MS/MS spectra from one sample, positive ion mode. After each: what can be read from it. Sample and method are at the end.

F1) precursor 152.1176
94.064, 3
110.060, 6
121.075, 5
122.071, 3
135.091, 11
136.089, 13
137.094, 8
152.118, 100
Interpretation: C8H14N3+; most likely C8H13N3 as [M+H]+. No structure assigned. (p = 0.83). Elutes at 1.9 min.
Peaks:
  152.118 precursor
  137.094 C7H11N3+•
  135.091 C8H11N2+ loss of NH3
  122.071 C6H8N3+ loss of C2H6
  121.075 C7H9N2+ loss of CH5N
  94.064 C6H8N+ loss of C2H6N2

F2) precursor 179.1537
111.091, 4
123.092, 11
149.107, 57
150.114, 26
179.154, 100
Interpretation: C11H19N2+; most likely C11H18N2 as [M+H]+. No structure assigned. (p = 0.87). Elutes at 3.2 min.
Peaks:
  179.154 precursor
  150.114 C9H14N2+•
  149.107 C9H13N2+ loss of C2H6
  123.092 C7H11N2+ loss of C4H8
  111.091 C6H11N2+ loss of C5H8
Candidates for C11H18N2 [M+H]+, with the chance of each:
  2-butan-2-yl-3,5,6-trimethylpyrazine, CCC(C)c1nc(C)c(C)nc1C: 0.37
  CCC(C)c1cnc(C(C)C)cn1: 0.10
  CCCc1nc(C)c(CC)nc1C (in silico): 0.04
  other: 0.49

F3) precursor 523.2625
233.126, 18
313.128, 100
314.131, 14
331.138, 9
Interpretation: Formula candidates: C26H39N2O9+ (score 0.14, explains 100%). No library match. Elutes at 3.6 min.

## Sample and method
Species: Burkholderia
Mass spectrometer: impact
Sample: time: 48 h; extract: ethyl acetate; medium: LB; strain: Burkholderia cenocepacia K56-2
Study: Burkholderia trimethoprim LB
